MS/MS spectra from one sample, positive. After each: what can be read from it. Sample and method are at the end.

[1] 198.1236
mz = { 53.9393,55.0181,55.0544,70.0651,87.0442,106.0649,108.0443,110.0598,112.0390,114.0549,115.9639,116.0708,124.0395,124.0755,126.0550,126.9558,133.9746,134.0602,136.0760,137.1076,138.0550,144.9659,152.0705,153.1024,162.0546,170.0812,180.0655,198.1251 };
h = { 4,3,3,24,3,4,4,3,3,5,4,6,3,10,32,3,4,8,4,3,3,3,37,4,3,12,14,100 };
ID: Candidate ion formulas, none certain: C9H16N3O2+, score 0.86. The first would be C9H15N3O2 as [M+H]+. Assuming C9H16N3O2+: main product ions: 153.1024 C8H13N2O+, 152.0705 C8H10NO2+, 138.0550 C7H8NO2+, 137.1076 C8H13N2+, 136.0760 C8H10NO+, 134.0602 C8H8NO+, 126.0550 C6H8NO2+, 124.0755 C7H10NO+, 124.0395 C6H6NO2+, 116.0708 C5H10NO2+, 114.0549 C5H8NO2+, 112.0390 C5H6NO2+, 110.0598 C6H8NO+, 108.0443 C6H6NO+, 106.0649 C7H8N+, 87.0442 C4H7O2+, 70.0651 C4H8N+, 55.0544 C4H7+, 55.0181 C3H3O+. Precursor loses CH3NO to 153.1024. Elutes at 1.1 min.

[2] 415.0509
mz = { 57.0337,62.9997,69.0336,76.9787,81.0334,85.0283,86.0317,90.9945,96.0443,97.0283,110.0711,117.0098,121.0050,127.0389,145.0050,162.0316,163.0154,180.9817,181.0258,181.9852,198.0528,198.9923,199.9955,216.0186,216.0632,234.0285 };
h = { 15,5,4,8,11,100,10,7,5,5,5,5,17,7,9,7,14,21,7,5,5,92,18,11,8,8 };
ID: By mass alone: 127.0389 C6H7O3+, 110.0711 C5H8N3+, 85.0283 C4H5O2+, 81.0334 C5H5O+, 57.0337 C3H5O+. Elutes at 3.8 min.

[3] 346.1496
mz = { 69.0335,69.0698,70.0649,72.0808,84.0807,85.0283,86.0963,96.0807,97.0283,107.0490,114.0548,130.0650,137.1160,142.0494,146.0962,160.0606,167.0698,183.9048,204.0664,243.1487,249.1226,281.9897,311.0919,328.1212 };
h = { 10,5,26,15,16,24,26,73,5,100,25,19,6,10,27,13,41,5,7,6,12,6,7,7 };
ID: Composition C15H24NO8+; not identified further. This scan alone may not settle the call. Elutes at 3.8 min.
Peak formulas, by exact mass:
167.0698 = C9H11O3+
160.0606 = C6H10NO4+
107.0490 = C7H7O+
97.0283 = C5H5O2+
85.0283 = C4H5O2+
69.0698 = C5H9+
69.0335 = C4H5O+

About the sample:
Source: Mus musculus
Mass spectrometer: Q Exactive
Preparation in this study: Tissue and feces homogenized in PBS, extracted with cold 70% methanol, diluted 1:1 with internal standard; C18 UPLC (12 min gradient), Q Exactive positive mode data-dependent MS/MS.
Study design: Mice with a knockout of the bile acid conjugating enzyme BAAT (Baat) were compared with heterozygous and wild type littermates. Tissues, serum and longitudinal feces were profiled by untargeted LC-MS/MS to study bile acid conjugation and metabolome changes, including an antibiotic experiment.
Sample metadata: extract: 70% methanol; material: cecum
Study: BAAT knockout mouse metabolome
Repository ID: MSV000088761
